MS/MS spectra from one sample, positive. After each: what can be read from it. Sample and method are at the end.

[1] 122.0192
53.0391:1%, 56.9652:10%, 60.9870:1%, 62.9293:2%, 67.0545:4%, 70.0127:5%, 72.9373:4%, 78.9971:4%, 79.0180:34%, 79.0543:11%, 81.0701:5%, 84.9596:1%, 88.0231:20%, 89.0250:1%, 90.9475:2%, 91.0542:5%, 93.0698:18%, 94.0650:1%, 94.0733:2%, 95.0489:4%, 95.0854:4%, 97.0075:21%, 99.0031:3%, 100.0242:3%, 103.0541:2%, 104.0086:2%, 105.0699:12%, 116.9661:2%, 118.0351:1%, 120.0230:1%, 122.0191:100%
Not annotated. RT = 2.9 min

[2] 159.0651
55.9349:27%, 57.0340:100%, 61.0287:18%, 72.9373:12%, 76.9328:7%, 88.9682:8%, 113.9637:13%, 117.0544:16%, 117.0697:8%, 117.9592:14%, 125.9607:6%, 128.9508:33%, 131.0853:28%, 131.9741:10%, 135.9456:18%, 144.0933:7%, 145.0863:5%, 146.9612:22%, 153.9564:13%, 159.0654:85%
Tentative composition C7H11O4+. May be an in-source fragment. RT = 2.9 min

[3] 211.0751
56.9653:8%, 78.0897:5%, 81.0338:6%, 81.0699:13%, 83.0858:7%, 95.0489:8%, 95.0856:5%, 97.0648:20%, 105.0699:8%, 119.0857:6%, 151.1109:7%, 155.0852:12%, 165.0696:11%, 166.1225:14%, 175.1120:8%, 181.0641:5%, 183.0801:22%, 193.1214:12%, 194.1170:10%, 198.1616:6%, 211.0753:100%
Ion formula C14H11O2+; adduct and structure open. RT = 2.9 min

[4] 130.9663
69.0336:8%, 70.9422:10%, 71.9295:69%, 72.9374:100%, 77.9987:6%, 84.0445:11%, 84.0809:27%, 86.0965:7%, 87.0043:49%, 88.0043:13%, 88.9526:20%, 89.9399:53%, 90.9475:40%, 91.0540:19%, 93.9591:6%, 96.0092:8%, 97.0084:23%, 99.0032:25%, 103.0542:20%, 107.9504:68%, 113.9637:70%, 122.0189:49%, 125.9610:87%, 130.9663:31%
Reads as inorganic or metal-containing ion. RT = 3.0 min

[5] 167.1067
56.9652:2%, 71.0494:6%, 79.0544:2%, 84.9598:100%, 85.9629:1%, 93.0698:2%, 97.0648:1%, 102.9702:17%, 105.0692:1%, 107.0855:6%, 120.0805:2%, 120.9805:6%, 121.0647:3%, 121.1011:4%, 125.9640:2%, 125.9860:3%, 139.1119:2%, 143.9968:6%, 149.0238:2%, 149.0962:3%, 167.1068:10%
Tentative composition C10H15O2+. Much of the strong signal is not assigned to this ion. RT = 3.0 min

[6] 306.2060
50.0255:4%, 81.0698:5% = C6H9+, 96.8877:5%, 102.8542:6%, 136.0616:6%, 136.0753:10% = C8H10NO+, 138.0906:14% = C8H12NO+, 152.0710:7% = C8H10NO2+, 164.0699:42% = C9H10NO2+, 182.0807:10% = C9H12NO3+, 199.1095:5%, 203.2340:5%, 225.1655:8%, 288.1954:17% = C18H26NO2+ loss of H2O, 306.2061:100% = C18H28NO3+ precursor
C18H28NO3+; most likely C18H27NO3 as [M+H]+. No structure assigned. RT = 3.0 min

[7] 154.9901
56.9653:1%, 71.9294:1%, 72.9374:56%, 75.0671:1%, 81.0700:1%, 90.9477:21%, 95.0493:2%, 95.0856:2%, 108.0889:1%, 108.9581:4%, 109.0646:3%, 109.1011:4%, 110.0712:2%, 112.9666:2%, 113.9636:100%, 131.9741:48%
Reads as inorganic or metal-containing ion. RT = 3.0 min

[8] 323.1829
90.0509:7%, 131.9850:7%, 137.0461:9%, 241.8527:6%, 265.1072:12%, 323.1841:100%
Tentative composition C16H28NaO5+. Another ion of the same compound would help confirm this. RT = 3.0 min

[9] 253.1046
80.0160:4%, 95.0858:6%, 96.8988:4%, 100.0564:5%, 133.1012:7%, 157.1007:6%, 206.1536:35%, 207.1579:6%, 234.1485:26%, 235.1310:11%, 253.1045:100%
Low-mass fragments fit 95.0858 C7H11+. RT = 3.0 min

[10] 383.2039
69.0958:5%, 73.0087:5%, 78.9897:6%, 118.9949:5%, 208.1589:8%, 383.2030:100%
Tentative composition C18H32NaO7+. This scan alone may not settle the call. RT = 3.0 min

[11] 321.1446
54.0094:3%, 60.9100:3%, 62.9010:3%, 119.0855:5% = C9H11+, 125.0966:4% = C8H13O+, 185.8839:4%, 215.1185:5% = C13H15N2O+, 243.1123:37% = C14H15N2O2+ loss of C2H6O3, 257.1262:5%, 258.1129:4% = C15H16NO3+ loss of CH5NO2, 261.1232:62% = C14H17N2O3+ loss of C2H4O2, 273.1231:5% = C15H17N2O3+ loss of CH4O2, 274.1255:4%, 285.1230:7% = C16H17N2O3+ loss of 2 H2O, 303.1330:100% = C16H19N2O4+ loss of H2O, 303.1641:6%, 304.1378:7%
C16H21N2O5+; most likely C16H20N2O5 as [M+H]+. No structure assigned. RT = 3.1 min

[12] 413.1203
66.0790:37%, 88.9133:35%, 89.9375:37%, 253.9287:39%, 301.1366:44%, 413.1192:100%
Tentative composition C20H22NaO8+. This scan alone may not settle the call. RT = 3.1 min

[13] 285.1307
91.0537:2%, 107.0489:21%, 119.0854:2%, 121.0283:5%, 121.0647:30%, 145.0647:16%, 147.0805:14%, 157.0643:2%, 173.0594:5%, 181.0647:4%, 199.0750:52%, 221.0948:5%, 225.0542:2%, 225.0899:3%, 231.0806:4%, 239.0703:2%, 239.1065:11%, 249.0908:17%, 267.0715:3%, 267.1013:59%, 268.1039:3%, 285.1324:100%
Reads as calcium adduct ion (CaC12H25N2OS+). RT = 3.1 min

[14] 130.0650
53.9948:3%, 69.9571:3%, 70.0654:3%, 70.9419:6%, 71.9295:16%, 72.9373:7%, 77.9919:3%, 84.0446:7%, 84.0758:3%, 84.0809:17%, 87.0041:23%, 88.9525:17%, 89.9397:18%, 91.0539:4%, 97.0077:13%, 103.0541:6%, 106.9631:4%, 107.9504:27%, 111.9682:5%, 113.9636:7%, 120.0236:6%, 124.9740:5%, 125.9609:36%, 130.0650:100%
Tentative composition C9H8N+. Much of the strong signal is not assigned to this ion. RT = 3.1 min

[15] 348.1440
140.8580:6%, 198.2449:6%, 235.2518:5%, 239.2484:6%, 239.9905:6%, 253.0855:19% = C16H13O3+ loss of C2H9NO3, 267.0958:6%, 277.0852:31% = C18H13O3+ loss of H9NO3, 295.0959:100% = C18H15O4+ loss of 2 H2O + NH3, 296.0995:9%, 311.1028:11%, 329.1121:11%
Tentative composition C18H22NO6+. This scan alone may not settle the call. RT = 3.2 min

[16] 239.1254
67.0547:6% = C5H7+, 95.0487:8% = C6H7O+, 107.0491:28% = C7H7O+, 145.0646:16%, 160.1512:6%, 176.0612:7%, 211.0743:6%, 239.1257:100% = C11H20NaO4+ precursor
Tentative composition C11H20NaO4+. This scan alone may not settle the call. RT = 3.2 min

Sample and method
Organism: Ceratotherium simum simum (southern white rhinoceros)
Mass spectrometer: Q Exactive
Health: healthy
Sex: female
Material: feces
Setting: zoo
Extract: methanol-water (1:1)
Method: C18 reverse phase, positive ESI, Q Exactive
Latitude and longitude as deposited: 32.88 N, 117.23 W
Study: SD Zoo - Rhino fecal samples 2019
MassIVE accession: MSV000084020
